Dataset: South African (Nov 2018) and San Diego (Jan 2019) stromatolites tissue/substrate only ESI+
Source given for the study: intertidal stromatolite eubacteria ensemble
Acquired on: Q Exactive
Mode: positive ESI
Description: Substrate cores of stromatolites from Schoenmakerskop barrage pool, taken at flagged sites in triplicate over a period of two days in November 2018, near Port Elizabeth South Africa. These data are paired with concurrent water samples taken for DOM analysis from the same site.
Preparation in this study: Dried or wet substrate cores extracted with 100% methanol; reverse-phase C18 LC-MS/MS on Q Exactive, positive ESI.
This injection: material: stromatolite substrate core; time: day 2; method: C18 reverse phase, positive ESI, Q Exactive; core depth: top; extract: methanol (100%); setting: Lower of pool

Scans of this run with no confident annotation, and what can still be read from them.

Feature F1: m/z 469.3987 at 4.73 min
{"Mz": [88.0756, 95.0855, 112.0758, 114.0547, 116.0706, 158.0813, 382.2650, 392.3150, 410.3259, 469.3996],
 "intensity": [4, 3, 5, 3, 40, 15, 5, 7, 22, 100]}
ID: Neutral losses: C3H9N to 410.3259. Tentative formulas, best first: C27H53N2O4+ (score 0.53, explains 80%). If right, neutral C27H52N2O4, [M+H]+. Under C27H53N2O4+: fragment formulas: 410.3259 C24H44NO4+, 392.3150 C24H42NO3+, 158.0813 C7H12NO3+, 116.0706 C5H10NO2+, 114.0547 C5H8NO2+, 112.0758 C6H10NO+, 95.0855 C7H11+, 88.0756 C4H10NO+.

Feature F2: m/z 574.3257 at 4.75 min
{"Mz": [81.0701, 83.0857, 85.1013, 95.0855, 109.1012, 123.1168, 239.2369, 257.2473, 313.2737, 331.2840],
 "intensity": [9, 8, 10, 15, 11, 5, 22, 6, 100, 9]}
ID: A weak lead: SQMG 16:0, C25H48O11S, [M+NH4]+.
Peak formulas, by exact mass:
m/z 81.0701 C6H9+
m/z 83.0857 C6H11+
m/z 85.1013 C6H13+
m/z 95.0855 C7H11+
m/z 109.1012 C8H13+
m/z 123.1168 C9H15+
m/z 239.2369 C16H31O+
m/z 257.2473 C16H33O2+
m/z 313.2737 C19H37O3+
m/z 331.2840 C19H39O4+

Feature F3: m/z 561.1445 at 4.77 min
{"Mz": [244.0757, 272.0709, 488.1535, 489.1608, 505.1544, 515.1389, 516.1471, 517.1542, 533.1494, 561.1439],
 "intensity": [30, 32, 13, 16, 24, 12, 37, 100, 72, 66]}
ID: Neutral losses: CO to 533.1494, CO2 to 517.1542, CH2O2 to 515.1389. Tentative formulas, best first: C36H21N2O5+ (score 0.27, explains 97%).

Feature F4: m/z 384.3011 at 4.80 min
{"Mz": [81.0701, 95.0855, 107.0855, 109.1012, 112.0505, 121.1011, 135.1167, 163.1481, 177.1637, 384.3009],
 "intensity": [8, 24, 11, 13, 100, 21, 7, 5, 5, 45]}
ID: Ion C24H38N3O+, likely [M+H]+ of C24H37N3O; structure open.
Peak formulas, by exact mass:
m/z 81.0701 C6H9+
m/z 95.0855 C7H11+
m/z 107.0855 C8H11+
m/z 109.1012 C8H13+
m/z 112.0505 C4H6N3O+
m/z 121.1011 C9H13+
m/z 135.1167 C10H15+
m/z 163.1481 C12H19+
m/z 177.1637 C13H21+
m/z 384.3009 C24H38N3O+ (precursor)

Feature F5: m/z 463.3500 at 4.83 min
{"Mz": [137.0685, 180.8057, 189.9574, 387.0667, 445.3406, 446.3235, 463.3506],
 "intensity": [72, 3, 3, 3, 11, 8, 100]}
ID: Ion C25H48N2NaO4+, likely [M+Na]+ of C25H48N2O4; structure open. Class: Carboxylic acids and derivatives.
Peak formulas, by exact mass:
m/z 137.0685 C5H10N2NaO+
m/z 445.3406 C25H46N2NaO3+ (H2O lost)
m/z 446.3235 C25H45NNaO4+ (NH3 lost)
m/z 463.3506 C25H48N2NaO4+ (precursor)

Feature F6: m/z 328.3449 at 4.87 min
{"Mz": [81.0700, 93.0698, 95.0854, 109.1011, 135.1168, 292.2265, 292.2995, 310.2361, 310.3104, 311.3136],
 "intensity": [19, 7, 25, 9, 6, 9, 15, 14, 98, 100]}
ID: Small ions: 109.1011 C8H13+, 95.0854 C7H11+, 93.0698 C7H9+, 81.0700 C6H9+.

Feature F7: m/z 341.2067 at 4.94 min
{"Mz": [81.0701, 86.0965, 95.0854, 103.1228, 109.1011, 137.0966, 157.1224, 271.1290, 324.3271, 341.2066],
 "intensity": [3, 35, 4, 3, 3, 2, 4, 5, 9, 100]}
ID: Small ions: 157.1224 C9H17O2+, 137.0966 C9H13O+, 109.1011 C8H13+, 103.1228 C5H15N2+, 95.0854 C7H11+, 86.0965 C5H12N+, 81.0701 C6H9+. Often a marker: 86.0965 (leucine or isoleucine immonium); isomers are possible. Tentative formulas, best first: C17H29N2O5+ (score 0.23, explains 78%).

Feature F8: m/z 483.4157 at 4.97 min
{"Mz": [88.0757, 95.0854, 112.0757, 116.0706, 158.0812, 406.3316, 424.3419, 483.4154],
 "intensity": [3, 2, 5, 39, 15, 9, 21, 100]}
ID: Tentative composition C28H55N2O4+. Class: Carboxylic acids and derivatives.
Peak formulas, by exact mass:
m/z 88.0757 C4H10NO+
m/z 95.0854 C7H11+
m/z 112.0757 C6H10NO+
m/z 116.0706 C5H10NO2+
m/z 158.0812 C7H12NO3+
m/z 406.3316 C25H44NO3+ (C3H11NO lost)
m/z 424.3419 C25H46NO4+ (C3H9N lost)
m/z 483.4154 C28H55N2O4+ (precursor)

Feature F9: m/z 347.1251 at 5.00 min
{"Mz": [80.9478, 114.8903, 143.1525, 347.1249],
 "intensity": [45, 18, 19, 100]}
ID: Tentative composition C20H20NaO4+.

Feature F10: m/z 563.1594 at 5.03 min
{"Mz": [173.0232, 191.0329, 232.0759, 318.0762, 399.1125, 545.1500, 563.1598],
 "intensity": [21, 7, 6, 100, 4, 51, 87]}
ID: Tentative composition C36H23N2O5+.
Peak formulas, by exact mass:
m/z 191.0329 C10H7O4+
m/z 232.0759 C16H10NO+
m/z 318.0762 C19H12NO4+
m/z 399.1125 C27H15N2O2+
m/z 545.1500 C36H21N2O4+ (H2O lost)
m/z 563.1598 C36H23N2O5+ (precursor)

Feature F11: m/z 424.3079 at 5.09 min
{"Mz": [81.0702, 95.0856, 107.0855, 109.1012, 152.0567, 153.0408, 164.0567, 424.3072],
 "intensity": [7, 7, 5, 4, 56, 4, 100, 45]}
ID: Tentative composition C25H38N5O+.
Peak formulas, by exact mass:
m/z 81.0702 C6H9+
m/z 95.0856 C7H11+
m/z 107.0855 C8H11+
m/z 109.1012 C8H13+
m/z 152.0567 C5H6N5O+
m/z 164.0567 C6H6N5O+
m/z 424.3072 C25H38N5O+ (precursor)
Ranked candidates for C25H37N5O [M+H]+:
C=C1CCCC2C1(C)CCC(C)C2(C)CCC1(C)CCn2cnc3ncnc(c32)N1O, p=0.17
C=C1CCC2C(C)(C)CCCC2(C)C1CCC(C)=CCn1c(=O)[nH]c2ncnc(N)c21 (in silico), p=0.06
none of these, p=0.77

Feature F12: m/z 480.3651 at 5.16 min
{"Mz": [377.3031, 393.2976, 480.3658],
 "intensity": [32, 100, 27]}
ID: Tentative composition C26H51NNaO5+. A better scan would help confirm this.
Peak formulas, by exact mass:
m/z 377.3031 C22H42NaO3+
m/z 393.2976 C22H42NaO4+ (C4H9NO lost)
m/z 480.3658 C26H51NNaO5+ (precursor)

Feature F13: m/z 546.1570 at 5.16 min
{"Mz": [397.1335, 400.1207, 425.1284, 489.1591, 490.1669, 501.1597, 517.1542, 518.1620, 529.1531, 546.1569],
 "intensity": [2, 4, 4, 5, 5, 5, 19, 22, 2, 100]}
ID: Neutral losses: CO to 518.1620. Tentative formulas, best first: C21H28N3O14+ (score 0.41, explains 100%).

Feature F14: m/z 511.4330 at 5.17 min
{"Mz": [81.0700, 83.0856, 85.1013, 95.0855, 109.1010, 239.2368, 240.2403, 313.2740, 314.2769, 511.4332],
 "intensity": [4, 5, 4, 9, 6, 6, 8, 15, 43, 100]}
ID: Small ions: 109.1010 C8H13+, 95.0855 C7H11+, 85.1013 C6H13+, 83.0856 C6H11+, 81.0700 C6H9+.

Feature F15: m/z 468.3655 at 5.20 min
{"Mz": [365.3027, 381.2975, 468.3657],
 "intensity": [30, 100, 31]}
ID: Tentative composition C25H51NNaO5+. A better scan would help confirm this.
Peak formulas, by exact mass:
m/z 365.3027 C21H42NaO3+
m/z 381.2975 C21H42NaO4+ (C4H9NO lost)
m/z 468.3657 C25H51NNaO5+ (precursor)

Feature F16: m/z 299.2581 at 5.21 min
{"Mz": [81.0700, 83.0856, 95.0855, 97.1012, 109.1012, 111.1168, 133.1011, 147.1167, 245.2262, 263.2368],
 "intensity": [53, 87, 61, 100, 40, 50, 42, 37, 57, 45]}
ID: Ion C18H35O3+, likely [M+H]+ of C18H34O3; structure open.
Peak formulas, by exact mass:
m/z 81.0700 C6H9+
m/z 83.0856 C6H11+
m/z 95.0855 C7H11+
m/z 97.1012 C7H13+
m/z 109.1012 C8H13+
m/z 111.1168 C8H15+
m/z 133.1011 C10H13+
m/z 147.1167 C11H15+
m/z 245.2262 C18H29+ (3 H2O lost)
m/z 263.2368 C18H31O+ (2 H2O lost)
Ranked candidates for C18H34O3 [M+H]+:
FA 18:1+1O, CCCCCCCCC1OC1CCCCCCCC(=O)O, p=0.15
10-Oxooctadecanoic acid, CCCCCCCCC(=O)CCCCCCCCC(=O)O, p=0.05
12-Oxooctadecanoic acid, CCCCCCC(=O)CCCCCCCCCCC(=O)O, p=0.04
none of these, p=0.76

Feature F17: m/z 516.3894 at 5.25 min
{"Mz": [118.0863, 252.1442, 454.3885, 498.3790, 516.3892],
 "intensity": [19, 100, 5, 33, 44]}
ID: Tentatively LDGCC 18:1, CCCCCCCCC=CCCCCCCCC(=O)OCC(O)COC(OCC[N+](C)(C)C)C(=O)[O-] or a related isomer (C28H53NO7, [M+H]+).
Peak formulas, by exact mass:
m/z 118.0863 C5H12NO2+
m/z 252.1442 C10H22NO6+
m/z 454.3885 C27H52NO4+ (CH2O3 lost)
m/z 498.3790 C28H52NO6+ (H2O lost)
m/z 516.3892 C28H54NO7+ (precursor)
Ranked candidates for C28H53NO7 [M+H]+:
LDGCC 18:1, CCCCCCCCC=CCCCCCCCC(=O)OCC(O)COC(OCC[N+](C)(C)C)C(=O)[O-], p=0.28
none of these, p=0.72

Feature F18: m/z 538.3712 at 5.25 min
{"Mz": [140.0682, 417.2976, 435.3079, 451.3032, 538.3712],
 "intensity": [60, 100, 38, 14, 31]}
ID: Tentative composition C28H53NNaO7+. A better scan would help confirm this.
Peak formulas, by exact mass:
m/z 140.0682 C5H11NNaO2+
m/z 417.2976 C24H42NaO4+
m/z 435.3079 C24H44NaO5+
m/z 451.3032 C24H44NaO6+ (C4H9NO lost)
m/z 538.3712 C28H53NNaO7+ (precursor)

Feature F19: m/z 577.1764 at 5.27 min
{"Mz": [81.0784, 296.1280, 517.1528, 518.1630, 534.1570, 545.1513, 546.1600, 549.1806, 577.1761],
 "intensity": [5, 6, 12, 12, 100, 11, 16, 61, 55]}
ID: Neutral losses: CO to 549.1806, CH4O to 545.1513.

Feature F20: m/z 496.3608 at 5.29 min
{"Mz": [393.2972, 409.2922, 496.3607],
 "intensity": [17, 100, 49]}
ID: Tentative composition C26H51NNaO6+. A better scan would help confirm this.
Peak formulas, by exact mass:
m/z 393.2972 C22H42NaO4+
m/z 409.2922 C22H42NaO5+ (C4H9NO lost)
m/z 496.3607 C26H51NNaO6+ (precursor)

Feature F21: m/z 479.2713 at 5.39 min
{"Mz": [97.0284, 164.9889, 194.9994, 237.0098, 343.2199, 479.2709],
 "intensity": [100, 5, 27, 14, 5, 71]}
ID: Small ions: 97.0284 C5H5O2+. Tentative formulas, best first: C30H40O3P+ (score 0.36, explains 78%).

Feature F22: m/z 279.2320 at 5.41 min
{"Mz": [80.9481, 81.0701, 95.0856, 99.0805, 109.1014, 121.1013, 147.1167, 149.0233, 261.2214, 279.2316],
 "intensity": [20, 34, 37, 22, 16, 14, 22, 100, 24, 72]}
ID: Composition C18H31O2+; not identified further. Class: Fatty Acyls.
Peak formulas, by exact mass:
m/z 81.0701 C6H9+
m/z 95.0856 C7H11+
m/z 99.0805 C6H11O+
m/z 109.1014 C8H13+
m/z 121.1013 C9H13+
m/z 147.1167 C11H15+
m/z 261.2214 C18H29O+ (H2O lost)
m/z 279.2316 C18H31O2+ (precursor)

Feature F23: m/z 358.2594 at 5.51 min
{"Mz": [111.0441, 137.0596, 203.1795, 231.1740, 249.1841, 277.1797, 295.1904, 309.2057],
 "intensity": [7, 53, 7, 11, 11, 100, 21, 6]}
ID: Tentatively COC(=O)CCCCCCCCCCC1(OC)OC(=O)C(C)=C1C or a related isomer (C19H32O5, [M+NH4]+).
Peak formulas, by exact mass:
m/z 111.0441 C6H7O2+
m/z 137.0596 C8H9O2+
m/z 231.1740 C16H23O+
m/z 249.1841 C16H25O2+
m/z 277.1797 C17H25O3+ (C2H11NO2 lost)
m/z 295.1904 C17H27O4+ (C2H9NO lost)
m/z 309.2057 C18H29O4+ (CH7NO lost)
Ranked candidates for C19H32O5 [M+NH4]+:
COC(=O)CCCCCCCCCCC1(OC)OC(=O)C(C)=C1C, p=0.36
COC1(OC)CC(=O)C(CCCCCCCCCCO)=C(C)C1=O, p=0.04
none of these, p=0.60

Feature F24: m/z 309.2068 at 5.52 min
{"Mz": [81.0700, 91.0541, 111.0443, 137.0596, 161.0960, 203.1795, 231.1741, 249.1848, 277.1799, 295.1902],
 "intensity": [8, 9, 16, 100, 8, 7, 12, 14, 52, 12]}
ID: Ion C18H29O4+, likely [M+H]+ of C18H28O4; structure open.
Peak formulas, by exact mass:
m/z 81.0700 C6H9+
m/z 91.0541 C7H7+
m/z 111.0443 C6H7O2+
m/z 137.0596 C8H9O2+
m/z 161.0960 C11H13O+
m/z 203.1795 C15H23+
m/z 231.1741 C16H23O+ (C2H6O3 lost)
m/z 249.1848 C16H25O2+ (C2H4O2 lost)
m/z 277.1799 C17H25O3+ (CH4O lost)
m/z 295.1902 C17H27O4+ (CH2 lost)

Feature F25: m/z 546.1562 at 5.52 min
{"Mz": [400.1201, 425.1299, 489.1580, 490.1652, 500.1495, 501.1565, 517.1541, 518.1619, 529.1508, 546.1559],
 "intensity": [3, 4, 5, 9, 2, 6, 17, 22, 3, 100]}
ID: Neutral losses: CO to 518.1619, CH2O2 to 500.1495.

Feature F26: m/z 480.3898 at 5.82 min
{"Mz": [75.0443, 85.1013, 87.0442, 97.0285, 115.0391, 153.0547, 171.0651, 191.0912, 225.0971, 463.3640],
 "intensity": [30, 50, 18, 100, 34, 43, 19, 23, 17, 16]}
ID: Tentatively sacrotride A, CCCCCCC(C)CCCCCCCCCOCC(O)COC1C(O)C(O)C(O)C1O or a related isomer (C25H50O7, [M+NH4]+).
Peak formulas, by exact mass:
m/z 75.0443 C3H7O2+
m/z 85.1013 C6H13+
m/z 87.0442 C4H7O2+
m/z 97.0285 C5H5O2+
m/z 115.0391 C5H7O3+
m/z 153.0547 C8H9O3+
m/z 171.0651 C8H11O4+
m/z 191.0912 C8H15O5+
m/z 225.0971 C8H17O7+
m/z 463.3640 C25H51O7+ (NH3 lost)
Ranked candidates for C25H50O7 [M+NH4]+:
sacrotride A, CCCCCCC(C)CCCCCCCCCOCC(O)COC1C(O)C(O)C(O)C1O, p=0.39
CC(C)CCCCCCCCCCCCCCOCC(O)COC1C(O)C(O)C(O)C1O, p=0.09
none of these, p=0.52

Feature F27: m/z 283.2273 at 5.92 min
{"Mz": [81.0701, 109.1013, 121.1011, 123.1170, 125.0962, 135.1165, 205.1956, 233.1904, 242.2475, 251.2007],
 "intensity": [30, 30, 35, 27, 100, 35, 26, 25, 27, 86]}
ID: A weak lead: FA 16:2;O methyl ester, C17H30O3, [M+H]+.
Peak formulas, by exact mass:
m/z 81.0701 C6H9+
m/z 109.1013 C8H13+
m/z 121.1011 C9H13+
m/z 123.1170 C9H15+
m/z 125.0962 C8H13O+
m/z 135.1165 C10H15+
m/z 205.1956 C15H25+ (C2H6O3 lost)
m/z 233.1904 C16H25O+ (CH6O2 lost)
m/z 251.2007 C16H27O2+ (CH4O lost)

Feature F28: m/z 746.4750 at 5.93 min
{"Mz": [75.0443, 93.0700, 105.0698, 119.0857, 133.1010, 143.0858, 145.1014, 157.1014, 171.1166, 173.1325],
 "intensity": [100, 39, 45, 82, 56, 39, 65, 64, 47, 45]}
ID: Small ions: 173.1325 C13H17+, 171.1166 C13H15+, 157.1014 C12H13+, 145.1014 C11H13+, 143.0858 C11H11+, 133.1010 C10H13+, 119.0857 C9H11+, 105.0698 C8H9+, 93.0700 C7H9+, 75.0443 C3H7O2+. Tentative formulas, best first: C42H69NO8P+ (score 0.36, explains 100%). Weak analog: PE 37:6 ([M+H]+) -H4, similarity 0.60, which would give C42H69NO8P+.

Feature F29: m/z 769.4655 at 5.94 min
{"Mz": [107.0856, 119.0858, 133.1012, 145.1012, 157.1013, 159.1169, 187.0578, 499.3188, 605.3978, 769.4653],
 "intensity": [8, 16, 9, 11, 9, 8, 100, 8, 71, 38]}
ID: Ion C46H66NaO8+, likely [M+Na]+ of C46H66O8; structure open. Class: Prenol lipids.
Peak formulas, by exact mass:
m/z 107.0856 C8H11+
m/z 119.0858 C9H11+
m/z 133.1012 C10H13+
m/z 145.1012 C11H13+
m/z 157.1013 C12H13+
m/z 159.1169 C12H15+
m/z 187.0578 C6H12NaO5+
m/z 605.3978 C40H54NaO3+
m/z 769.4653 C46H66NaO8+ (precursor)

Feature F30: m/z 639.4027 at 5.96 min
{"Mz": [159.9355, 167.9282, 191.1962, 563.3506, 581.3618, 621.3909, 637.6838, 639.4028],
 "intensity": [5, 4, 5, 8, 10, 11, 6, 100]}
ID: Composition C40H56NaO5+; not identified further. This ion alone may not settle the call.

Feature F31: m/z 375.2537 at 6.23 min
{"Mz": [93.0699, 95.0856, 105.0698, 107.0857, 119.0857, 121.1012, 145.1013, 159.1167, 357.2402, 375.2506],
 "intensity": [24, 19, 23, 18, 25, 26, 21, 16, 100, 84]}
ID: Small ions: 159.1167 C12H15+, 145.1013 C11H13+, 121.1012 C9H13+, 119.0857 C9H11+, 107.0857 C8H11+, 105.0698 C8H9+, 95.0856 C7H11+, 93.0699 C7H9+.

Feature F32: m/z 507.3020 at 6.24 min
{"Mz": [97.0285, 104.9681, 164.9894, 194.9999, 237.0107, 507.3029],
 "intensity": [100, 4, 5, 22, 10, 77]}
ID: Small ions: 97.0285 C5H5O2+. Tentative formulas, best first: C22H43N4O9+ (score 0.22, explains 85%).

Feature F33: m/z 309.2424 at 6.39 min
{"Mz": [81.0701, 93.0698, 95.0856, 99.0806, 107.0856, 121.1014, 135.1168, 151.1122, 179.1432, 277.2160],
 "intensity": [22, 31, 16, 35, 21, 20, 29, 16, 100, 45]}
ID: A weak lead: FA 18:3;O methyl ester, C19H32O3, [M+H]+.
Peak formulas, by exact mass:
m/z 81.0701 C6H9+
m/z 93.0698 C7H9+
m/z 95.0856 C7H11+
m/z 99.0806 C6H11O+
m/z 107.0856 C8H11+
m/z 121.1014 C9H13+
m/z 135.1168 C10H15+
m/z 151.1122 C10H15O+
m/z 179.1432 C12H19O+
m/z 277.2160 C18H29O2+ (CH4O lost)

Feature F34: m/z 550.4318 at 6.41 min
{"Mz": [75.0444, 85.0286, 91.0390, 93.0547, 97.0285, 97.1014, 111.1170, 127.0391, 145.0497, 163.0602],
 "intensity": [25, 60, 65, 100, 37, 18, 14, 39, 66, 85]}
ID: Ion C29H60NO8+, likely [M+NH4]+ of C29H56O8; structure open.
Peak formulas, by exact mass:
m/z 75.0444 C3H7O2+
m/z 85.0286 C4H5O2+
m/z 91.0390 C3H7O3+
m/z 93.0547 C3H9O3+
m/z 97.0285 C5H5O2+
m/z 97.1014 C7H13+
m/z 111.1170 C8H15+
m/z 127.0391 C6H7O3+
m/z 145.0497 C6H9O4+
m/z 163.0602 C6H11O5+
Ranked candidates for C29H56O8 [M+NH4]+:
CC(=CCOCC(O)COC1OC(CO)C(O)C(O)C1O)CCCC(C)CCCC(C)CCCC(C)C (in silico), p=0.16
CC(=CCOCC(CO)OC1OC(CO)C(O)C(O)C1O)CCCC(C)CCCC(C)CCCC(C)C (in silico), p=0.04
none of these, p=0.80
